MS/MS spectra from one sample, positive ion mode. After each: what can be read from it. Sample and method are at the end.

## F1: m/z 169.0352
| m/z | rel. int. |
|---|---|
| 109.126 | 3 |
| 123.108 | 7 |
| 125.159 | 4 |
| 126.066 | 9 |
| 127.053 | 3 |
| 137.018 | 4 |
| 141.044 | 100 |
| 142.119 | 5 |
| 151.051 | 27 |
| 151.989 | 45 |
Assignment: Tentative composition C5H5N4O3+. This scan alone may not settle the call. Observed at 187 s.

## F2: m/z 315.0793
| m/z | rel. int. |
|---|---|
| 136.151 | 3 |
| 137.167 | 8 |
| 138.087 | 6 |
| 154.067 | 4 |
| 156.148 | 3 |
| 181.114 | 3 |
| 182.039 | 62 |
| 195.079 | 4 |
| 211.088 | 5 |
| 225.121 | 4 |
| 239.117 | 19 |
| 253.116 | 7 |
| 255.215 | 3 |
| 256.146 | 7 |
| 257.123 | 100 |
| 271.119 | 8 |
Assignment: Tentative composition C10H16N2NaO8+. This scan alone may not settle the call. Much of the strong signal is not assigned to this ion. Observed at 188 s.

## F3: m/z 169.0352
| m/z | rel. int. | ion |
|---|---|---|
| 109.066 | 2 |  |
| 123.099 | 6 |  |
| 125.097 | 4 |  |
| 126.042 | 9 |  |
| 127.097 | 3 |  |
| 137.101 | 3 |  |
| 141.042 | 100 | C4H5N4O2+ (loss of CO) |
| 142.121 | 2 |  |
| 151.083 | 21 |  |
| 152.020 | 44 |  |
Assignment: Likely Uric acid, O=c1[nH]c(=O)c2[nH]c(O)nc2[nH]1 (C5H4N4O3, [M+H]+). This scan alone may not settle the call. (p = 0.79). Observed at 188 s.
Possible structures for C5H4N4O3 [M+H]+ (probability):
  Uric acid, O=c1[nH]c(=O)c2[nH]c(O)nc2[nH]1, p=0.79
  other, p=0.21

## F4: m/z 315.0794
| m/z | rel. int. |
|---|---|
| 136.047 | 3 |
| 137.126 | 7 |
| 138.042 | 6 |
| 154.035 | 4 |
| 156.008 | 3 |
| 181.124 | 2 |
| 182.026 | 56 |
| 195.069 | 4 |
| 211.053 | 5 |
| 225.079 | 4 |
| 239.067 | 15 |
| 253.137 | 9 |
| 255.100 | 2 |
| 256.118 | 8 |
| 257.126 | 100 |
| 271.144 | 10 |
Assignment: Tentative composition C10H16N2NaO8+. This scan alone may not settle the call. Much of the strong signal is not assigned to this ion. Observed at 189 s.

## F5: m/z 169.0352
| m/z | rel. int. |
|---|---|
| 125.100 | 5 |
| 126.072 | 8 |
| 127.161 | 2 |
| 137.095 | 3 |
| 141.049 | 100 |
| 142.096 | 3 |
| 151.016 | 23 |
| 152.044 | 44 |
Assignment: Tentative composition C5H5N4O3+. This scan alone may not settle the call. Much of the strong signal is not assigned to this ion. Observed at 189 s.

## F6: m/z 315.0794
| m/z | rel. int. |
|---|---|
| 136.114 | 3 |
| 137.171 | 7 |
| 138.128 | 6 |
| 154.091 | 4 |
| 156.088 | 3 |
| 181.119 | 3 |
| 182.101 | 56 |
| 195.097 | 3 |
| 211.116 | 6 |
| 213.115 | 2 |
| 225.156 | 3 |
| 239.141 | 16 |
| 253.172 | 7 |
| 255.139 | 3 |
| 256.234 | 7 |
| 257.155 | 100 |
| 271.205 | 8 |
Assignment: Tentative composition C10H16N2NaO8+. This scan alone may not settle the call. Much of the strong signal is not assigned to this ion. Observed at 190 s.

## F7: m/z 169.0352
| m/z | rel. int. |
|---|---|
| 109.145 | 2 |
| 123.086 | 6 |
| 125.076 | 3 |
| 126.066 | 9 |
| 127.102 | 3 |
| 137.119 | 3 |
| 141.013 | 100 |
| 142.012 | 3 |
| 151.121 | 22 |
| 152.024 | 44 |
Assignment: Ion formula C5H5N4O3+; adduct and structure open. This scan alone may not settle the call. Much of the strong signal is not assigned to this ion. Observed at 190 s.

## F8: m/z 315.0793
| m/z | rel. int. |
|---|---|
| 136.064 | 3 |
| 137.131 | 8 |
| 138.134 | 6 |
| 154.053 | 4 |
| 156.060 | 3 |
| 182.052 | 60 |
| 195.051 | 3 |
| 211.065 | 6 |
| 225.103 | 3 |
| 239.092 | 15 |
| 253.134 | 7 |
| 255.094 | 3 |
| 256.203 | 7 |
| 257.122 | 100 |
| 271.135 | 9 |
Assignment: Tentative composition C10H16N2NaO8+. This scan alone may not settle the call. Much of the strong signal is not assigned to this ion. Observed at 191 s.

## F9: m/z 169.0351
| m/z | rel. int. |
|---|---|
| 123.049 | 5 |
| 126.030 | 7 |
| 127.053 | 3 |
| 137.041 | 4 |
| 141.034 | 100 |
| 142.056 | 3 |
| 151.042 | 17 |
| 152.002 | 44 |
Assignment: Tentative composition C5H5N4O3+. This scan alone may not settle the call. Much of the strong signal is not assigned to this ion. Observed at 191 s.

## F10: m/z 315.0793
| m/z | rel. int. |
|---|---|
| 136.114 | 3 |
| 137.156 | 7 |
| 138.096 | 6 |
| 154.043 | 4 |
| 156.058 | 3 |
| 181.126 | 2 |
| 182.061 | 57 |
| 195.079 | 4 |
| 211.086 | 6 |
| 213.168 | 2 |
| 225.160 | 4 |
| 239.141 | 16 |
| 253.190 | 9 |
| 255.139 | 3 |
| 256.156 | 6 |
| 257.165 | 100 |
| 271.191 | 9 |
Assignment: Tentative composition C10H16N2NaO8+. This scan alone may not settle the call. Much of the strong signal is not assigned to this ion. Observed at 192 s.

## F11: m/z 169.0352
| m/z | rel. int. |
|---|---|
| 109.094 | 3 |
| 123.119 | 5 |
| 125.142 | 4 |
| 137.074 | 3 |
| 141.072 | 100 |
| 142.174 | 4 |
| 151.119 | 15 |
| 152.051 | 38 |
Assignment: Ion formula C5H5N4O3+; adduct and structure open. This scan alone may not settle the call. Much of the strong signal is not assigned to this ion. Observed at 192 s.

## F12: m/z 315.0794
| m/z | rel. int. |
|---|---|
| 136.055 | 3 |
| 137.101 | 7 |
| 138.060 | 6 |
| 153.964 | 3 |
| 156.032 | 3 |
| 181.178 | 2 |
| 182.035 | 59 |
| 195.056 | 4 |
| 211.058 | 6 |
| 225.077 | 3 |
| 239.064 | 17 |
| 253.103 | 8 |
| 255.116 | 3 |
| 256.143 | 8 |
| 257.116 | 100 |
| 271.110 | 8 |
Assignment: Tentative composition C10H16N2NaO8+. This scan alone may not settle the call. Much of the strong signal is not assigned to this ion. Observed at 193 s.

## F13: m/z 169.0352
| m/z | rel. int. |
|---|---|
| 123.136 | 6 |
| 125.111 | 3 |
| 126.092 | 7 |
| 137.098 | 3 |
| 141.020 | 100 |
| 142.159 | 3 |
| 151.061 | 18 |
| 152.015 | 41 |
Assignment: Ion formula C5H5N4O3+; adduct and structure open. This scan alone may not settle the call. Much of the strong signal is not assigned to this ion. Observed at 193 s.

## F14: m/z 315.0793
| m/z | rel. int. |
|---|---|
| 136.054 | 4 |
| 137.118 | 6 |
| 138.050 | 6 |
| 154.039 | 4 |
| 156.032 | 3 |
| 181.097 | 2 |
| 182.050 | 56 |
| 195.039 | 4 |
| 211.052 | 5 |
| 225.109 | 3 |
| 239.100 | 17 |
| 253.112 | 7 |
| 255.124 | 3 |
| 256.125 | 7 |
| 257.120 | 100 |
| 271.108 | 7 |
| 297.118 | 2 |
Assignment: Tentative composition C10H16N2NaO8+. This scan alone may not settle the call. Much of the strong signal is not assigned to this ion. Observed at 194 s.

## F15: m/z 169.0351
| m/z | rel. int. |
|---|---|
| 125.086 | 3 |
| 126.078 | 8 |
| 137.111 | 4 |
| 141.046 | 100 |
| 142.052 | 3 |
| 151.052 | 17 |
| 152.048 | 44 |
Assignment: Tentative composition C5H5N4O3+. This scan alone may not settle the call. Much of the strong signal is not assigned to this ion. Observed at 194 s.

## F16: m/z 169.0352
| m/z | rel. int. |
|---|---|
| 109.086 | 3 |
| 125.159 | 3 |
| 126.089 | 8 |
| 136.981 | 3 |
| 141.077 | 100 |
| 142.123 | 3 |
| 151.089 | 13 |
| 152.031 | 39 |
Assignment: Tentative composition C5H5N4O3+. This scan alone may not settle the call. Much of the strong signal is not assigned to this ion. Observed at 195 s.

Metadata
Organism or sample type: Homo sapiens
Instrument: LTQ Orbitrap Velos (Thermo Scientific)
Material: maternal plasma
Data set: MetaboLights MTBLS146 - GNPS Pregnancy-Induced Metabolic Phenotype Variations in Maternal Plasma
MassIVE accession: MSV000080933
